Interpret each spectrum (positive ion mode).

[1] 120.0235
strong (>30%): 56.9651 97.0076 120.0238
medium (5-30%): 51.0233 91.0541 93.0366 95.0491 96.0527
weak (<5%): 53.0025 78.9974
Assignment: Not annotated. Retention time: 301 s.

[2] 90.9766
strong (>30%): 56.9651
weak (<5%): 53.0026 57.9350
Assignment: Likely inorganic or metal-containing ion. Retention time: 266 s.

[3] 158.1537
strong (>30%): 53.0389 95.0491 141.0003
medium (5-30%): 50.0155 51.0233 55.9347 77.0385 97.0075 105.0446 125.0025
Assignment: Ion formula probably C9H20NO+. This spectrum alone may not be enough to confirm it. Some main peaks are unassigned, so the spectrum may be mixed. Retention time: 365 s.

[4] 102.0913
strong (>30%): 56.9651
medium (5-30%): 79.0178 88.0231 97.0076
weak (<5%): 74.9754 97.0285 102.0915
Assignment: Ion formula probably C5H12NO+. This ion alone may not settle the call. Some main peaks are unassigned, so the spectrum may be mixed. Retention time: 442 s.

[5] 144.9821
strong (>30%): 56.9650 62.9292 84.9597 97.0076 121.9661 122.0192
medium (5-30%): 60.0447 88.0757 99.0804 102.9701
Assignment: No confident match or formula. Retention time: 158 s.

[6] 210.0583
strong (>30%): 50.0155 [C4H2+•] 51.0233 [C4H3+] 56.9651 95.0492 [C6H7O+] 141.0006 [C6H5O2S+ (C4H7N lost)] 210.0583 [C10H12NO2S+ precursor]
medium (5-30%): 53.0389 [C4H5+] 57.0703 [C4H9+] 69.0573 84.0441 [C4H6NO+]
Assignment: Ion formula probably C10H12NO2S+. This ion alone may not settle the call. Retention time: 465 s.

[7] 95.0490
strong (>30%): 51.0233 [C4H3+ (C2H4O lost)] 95.0491 [C6H7O+ precursor]
medium (5-30%): 50.0155 [C4H2+•] 53.0027 [C3HO+ (C3H6 lost)] 53.0390 [C4H5+ (C2H2O lost)] 71.0291 77.0386 [C6H5+ phenyl]
weak (<5%): 65.0025 [C4HO+ (C2H6 lost)] 67.0543 [C5H7+ (CO lost)] 72.0279
Assignment: [M+H]+ of C6H6O, probably Phenol, Oc1ccccc1. Likely class: Phenols. Retention time: 243 s.
Ranked candidates for C6H6O [M+H]+: 76% Phenol, Oc1ccccc1; 24% not listed

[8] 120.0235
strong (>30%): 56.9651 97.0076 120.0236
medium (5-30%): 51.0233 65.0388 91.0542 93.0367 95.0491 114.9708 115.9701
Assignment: Unknown. Retention time: 228 s.

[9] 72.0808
strong (>30%): 55.0546 [C4H7+ (NH3 lost)] 60.9579 72.0808 [C4H10N+ precursor]
medium (5-30%): 58.9611 69.5063
weak (<5%): 52.6485 55.0180 64.4872 65.9846
Assignment: The ion is C4H10N+. Retention time: 433 s.

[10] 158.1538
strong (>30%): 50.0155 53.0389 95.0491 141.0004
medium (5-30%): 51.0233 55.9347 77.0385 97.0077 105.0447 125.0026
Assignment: Ion formula probably C9H20NO+. This spectrum alone may not be enough to confirm it. Some main peaks are unassigned, so the spectrum may be mixed. Retention time: 225 s.

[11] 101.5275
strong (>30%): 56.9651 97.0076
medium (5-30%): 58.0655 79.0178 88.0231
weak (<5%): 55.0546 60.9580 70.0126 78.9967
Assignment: No confident match or formula. Retention time: 293 s.

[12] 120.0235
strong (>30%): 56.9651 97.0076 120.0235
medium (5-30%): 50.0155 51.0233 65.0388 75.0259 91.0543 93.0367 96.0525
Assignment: Not annotated. Retention time: 339 s.

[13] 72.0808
strong (>30%): 55.0546 [C4H7+ (NH3 lost)] 60.9579 72.0808 [C4H10N+ precursor]
medium (5-30%): 57.0576
weak (<5%): 53.0025 53.0390 55.9344 56.9650 58.9609 69.5063
Assignment: Likely formula C4H9N ([M+H]+, ion C4H10N+). Retention time: 233 s.
Ranked candidates for C4H9N [M+H]+: 12% Pyrrolidine, C1CCNC1; 4% 2,3-dimethylaziridine, CC1NC1C; 4% 2,2-dimethylaziridine, CC1(C)CN1; 3% butan-2-imine, CCC(C)=N; 77% not listed

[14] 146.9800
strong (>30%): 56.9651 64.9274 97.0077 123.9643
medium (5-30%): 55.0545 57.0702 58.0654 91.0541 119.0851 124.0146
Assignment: Likely inorganic or metal-containing ion. Retention time: 249 s.

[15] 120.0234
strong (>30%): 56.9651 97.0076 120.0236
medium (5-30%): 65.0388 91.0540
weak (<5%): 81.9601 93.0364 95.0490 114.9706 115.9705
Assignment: No annotation. Retention time: 155 s.

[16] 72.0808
strong (>30%): 55.0546 [C4H7+ (NH3 lost)] 60.9579 72.0809 [C4H10N+ precursor]
medium (5-30%): 57.0577
weak (<5%): 53.0025 53.0391 56.9652 58.9610 64.8436 68.4663
Assignment: The ion is C4H10N+. Retention time: 186 s.

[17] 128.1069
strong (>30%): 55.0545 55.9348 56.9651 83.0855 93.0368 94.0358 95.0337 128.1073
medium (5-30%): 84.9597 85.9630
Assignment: The ion is C7H14NO+. Some main peaks are unassigned, so the spectrum may be mixed. Retention time: 411 s.

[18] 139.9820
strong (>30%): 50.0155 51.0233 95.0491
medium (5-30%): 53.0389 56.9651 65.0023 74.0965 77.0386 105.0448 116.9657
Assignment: Not annotated. Retention time: 460 s.

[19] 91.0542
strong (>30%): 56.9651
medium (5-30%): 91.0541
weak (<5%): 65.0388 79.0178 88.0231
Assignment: Ion formula probably C7H7+. Possibly formed in the source. Some main peaks are unassigned, so the spectrum may be mixed. Retention time: 255 s.

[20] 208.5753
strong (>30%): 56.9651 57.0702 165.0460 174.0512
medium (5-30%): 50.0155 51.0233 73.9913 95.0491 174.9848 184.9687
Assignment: No annotation. Retention time: 439 s.

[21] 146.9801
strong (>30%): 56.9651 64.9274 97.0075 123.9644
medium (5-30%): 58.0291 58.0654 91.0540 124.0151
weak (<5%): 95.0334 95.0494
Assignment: Likely inorganic or metal-containing ion. Retention time: 272 s.

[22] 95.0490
strong (>30%): 51.0233 [C4H3+ (C2H4O lost)] 95.0491 [C6H7O+ precursor]
medium (5-30%): 50.0155 [C4H2+•] 53.0025 [C3HO+ (C3H6 lost)] 53.0390 [C4H5+ (C2H2O lost)] 67.0543 [C5H7+ (CO lost)] 71.0292 77.0386 [C6H5+ phenyl]
weak (<5%): 72.0280 80.0343
Assignment: [M+H]+ of C6H6O, probably Phenol, Oc1ccccc1. Retention time: 313 s.
Ranked candidates for C6H6O [M+H]+: 75% Phenol, Oc1ccccc1; 25% not listed

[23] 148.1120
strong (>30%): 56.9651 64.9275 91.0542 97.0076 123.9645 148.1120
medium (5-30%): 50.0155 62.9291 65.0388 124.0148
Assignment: Fragments with one fitting formula: 91.0542 C7H7+, 65.0388 C5H5+. Possible markers: 91.0542 (benzyl or tropylium). Retention time: 456 s.

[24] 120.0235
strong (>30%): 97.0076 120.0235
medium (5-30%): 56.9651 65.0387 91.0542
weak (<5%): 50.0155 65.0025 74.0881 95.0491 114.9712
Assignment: Unassigned. Retention time: 202 s.

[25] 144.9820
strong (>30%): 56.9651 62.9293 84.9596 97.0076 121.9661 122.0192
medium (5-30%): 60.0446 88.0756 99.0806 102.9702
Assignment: Unknown. Retention time: 181 s.

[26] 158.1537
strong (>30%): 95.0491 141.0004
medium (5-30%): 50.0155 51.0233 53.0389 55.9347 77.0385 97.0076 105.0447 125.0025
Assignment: Ion formula probably C9H20NO+. This spectrum alone may not be enough to confirm it. Some main peaks are unassigned, so the spectrum may be mixed. Retention time: 319 s.

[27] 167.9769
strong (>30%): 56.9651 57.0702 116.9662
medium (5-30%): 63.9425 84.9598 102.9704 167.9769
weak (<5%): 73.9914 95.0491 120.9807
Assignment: Likely inorganic or metal-containing ion. Retention time: 151 s.

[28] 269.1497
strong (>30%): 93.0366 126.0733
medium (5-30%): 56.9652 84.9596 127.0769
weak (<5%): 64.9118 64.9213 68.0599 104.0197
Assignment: Ion formula probably C16H22NaO2+. This ion alone may not settle the call. Some main peaks are unassigned, so the spectrum may be mixed. Retention time: 421 s.

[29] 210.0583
strong (>30%): 50.0155 [C4H2+•] 51.0233 [C4H3+] 53.0389 [C4H5+] 56.9651 57.0702 [C4H9+] 95.0491 [C6H7O+] 141.0004 [C6H5O2S+ (C4H7N lost)] 210.0577 [C10H12NO2S+ precursor]
medium (5-30%): 69.0575 116.9663
Assignment: Ion formula probably C10H12NO2S+. This ion alone may not settle the call. Retention time: 339 s.

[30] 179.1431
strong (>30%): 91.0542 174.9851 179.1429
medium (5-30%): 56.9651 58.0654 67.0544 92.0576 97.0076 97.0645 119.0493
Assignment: Ion formula probably C12H19O+. Some main peaks are unassigned, so the spectrum may be mixed. Retention time: 245 s.

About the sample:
Acquired on: Q Exactive
Run type: blank
Method: positive mode
Project: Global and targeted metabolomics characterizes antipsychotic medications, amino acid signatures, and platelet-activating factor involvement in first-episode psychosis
